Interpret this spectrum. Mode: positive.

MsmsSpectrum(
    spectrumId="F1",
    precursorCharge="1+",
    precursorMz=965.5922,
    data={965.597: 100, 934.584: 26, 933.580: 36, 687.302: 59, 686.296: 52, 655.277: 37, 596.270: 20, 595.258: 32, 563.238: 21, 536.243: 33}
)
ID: Not annotated. Retention time: 402 s.

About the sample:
Source: Zea mays
Acquired on: Q-Exactive
Preparation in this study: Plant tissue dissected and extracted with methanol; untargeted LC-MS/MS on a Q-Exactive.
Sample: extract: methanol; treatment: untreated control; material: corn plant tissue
Project: Corn-Bacillus Interaction V
Accession: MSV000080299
